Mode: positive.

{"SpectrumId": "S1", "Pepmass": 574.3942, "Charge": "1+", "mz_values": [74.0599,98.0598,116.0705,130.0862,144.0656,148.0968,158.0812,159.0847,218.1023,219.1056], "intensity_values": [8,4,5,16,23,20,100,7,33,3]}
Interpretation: Ranked ion formulas (unconfirmed): C30H56NO9+ (score 0.74, explains 88%). Small ions: 158.0812 C7H12NO3+, 148.0968 C6H14NO3+, 144.0656 C6H10NO3+, 130.0862 C6H12NO2+, 74.0599 C3H8NO+. RT 1095 s.

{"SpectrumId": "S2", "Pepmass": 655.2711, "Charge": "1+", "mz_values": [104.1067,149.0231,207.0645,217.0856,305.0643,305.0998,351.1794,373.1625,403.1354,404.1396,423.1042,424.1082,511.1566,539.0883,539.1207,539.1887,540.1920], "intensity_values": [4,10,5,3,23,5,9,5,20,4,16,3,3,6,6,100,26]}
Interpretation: C33H44NaO12+; most likely C33H44O12 as [M+Na]+. No structure assigned. A better scan would help confirm this. RT 1097 s.

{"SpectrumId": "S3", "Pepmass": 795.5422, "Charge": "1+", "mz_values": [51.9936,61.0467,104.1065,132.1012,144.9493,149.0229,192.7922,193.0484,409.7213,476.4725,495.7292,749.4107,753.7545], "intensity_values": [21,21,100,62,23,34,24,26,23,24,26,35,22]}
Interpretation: Best ion formula, uncertain: C39H80NaO14+. Another ion of the same compound would help confirm this. RT 1097 s.

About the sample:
Source given for the study: environmental samples
Instrument: Q Exactive
Study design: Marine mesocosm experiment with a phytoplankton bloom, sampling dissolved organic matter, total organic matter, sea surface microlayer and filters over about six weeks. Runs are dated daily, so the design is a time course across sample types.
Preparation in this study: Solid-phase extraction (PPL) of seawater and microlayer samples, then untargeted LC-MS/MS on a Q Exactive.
Setting: seaspray mesocosm
Material: total organic matter
Extract: solid-phase extraction (PPL)
Dataset: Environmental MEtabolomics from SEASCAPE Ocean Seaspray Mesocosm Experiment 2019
